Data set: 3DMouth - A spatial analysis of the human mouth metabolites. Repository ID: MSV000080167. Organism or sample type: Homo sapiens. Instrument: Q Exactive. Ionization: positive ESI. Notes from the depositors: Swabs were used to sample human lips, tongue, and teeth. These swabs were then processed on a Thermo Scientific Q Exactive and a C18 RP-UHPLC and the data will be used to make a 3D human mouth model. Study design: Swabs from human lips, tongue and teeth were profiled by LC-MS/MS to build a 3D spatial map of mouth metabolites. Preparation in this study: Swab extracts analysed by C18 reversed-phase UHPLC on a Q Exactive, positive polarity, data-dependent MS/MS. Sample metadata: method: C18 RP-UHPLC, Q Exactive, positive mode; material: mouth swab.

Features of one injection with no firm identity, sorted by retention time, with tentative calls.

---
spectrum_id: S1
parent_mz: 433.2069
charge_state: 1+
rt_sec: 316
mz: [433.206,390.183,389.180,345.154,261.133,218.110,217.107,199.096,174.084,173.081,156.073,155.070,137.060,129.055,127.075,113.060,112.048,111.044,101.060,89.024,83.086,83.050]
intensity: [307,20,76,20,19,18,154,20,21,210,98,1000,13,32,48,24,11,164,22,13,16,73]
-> [M+H]+ of C20H32O10; best candidate, uncertain: 1,4,7,14,17,20-hexaoxacyclohexacosane-8,13,21,26-tetrone, O=C1CCCCC(=O)OCCOCCOC(=O)CCCCC(=O)OCCOCCO1. Class: Carboxylic acids and derivatives. (p = 0.67).
Candidates for C20H32O10 [M+H]+, with the chance of each: 0.67 1,4,7,14,17,20-hexaoxacyclohexacosane-8,13,21,26-tetrone, O=C1CCCCC(=O)OCCOCCOC(=O)CCCCC(=O)OCCOCCO1; 0.33 other
Peak formulas, by exact mass: 83.050 C5H7O+; 111.044 C6H7O2+; 127.075 C7H11O2+; 217.107 C10H17O5+; 389.180 C18H29O9+ (loss of C2H4O); 433.206 precursor

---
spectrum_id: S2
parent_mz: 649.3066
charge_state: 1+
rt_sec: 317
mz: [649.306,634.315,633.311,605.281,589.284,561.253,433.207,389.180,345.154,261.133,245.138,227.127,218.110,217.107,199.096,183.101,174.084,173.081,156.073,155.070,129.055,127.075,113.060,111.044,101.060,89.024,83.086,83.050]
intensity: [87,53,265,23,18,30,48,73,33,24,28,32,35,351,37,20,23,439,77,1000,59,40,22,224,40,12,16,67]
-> Best ion formula, uncertain: C30H49O15+. (p = 0.66).
Candidates for C30H48O15 [M+H]+, with the chance of each: 0.22 O=C1CCCCC(=O)OCCOCCOC(=O)CCCCC(=O)OCCOCCOC(=O)CCCCC(=O)OCCOCCO1 (in silico); 0.78 other
Peak formulas, by exact mass: 83.050 C5H7O+; 111.044 C6H7O2+; 127.075 C7H11O2+; 129.055 C6H9O3+; 217.107 C10H17O5+; 389.180 C18H29O9+; 433.207 C20H33O10+; 649.306 precursor

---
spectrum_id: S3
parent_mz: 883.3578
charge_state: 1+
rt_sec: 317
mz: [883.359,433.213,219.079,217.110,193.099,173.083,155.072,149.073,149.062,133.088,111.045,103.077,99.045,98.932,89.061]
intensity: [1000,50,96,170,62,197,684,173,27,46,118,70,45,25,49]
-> Fragments with one fitting formula: 111.045 C6H7O2+, 89.061 C4H9O2+.
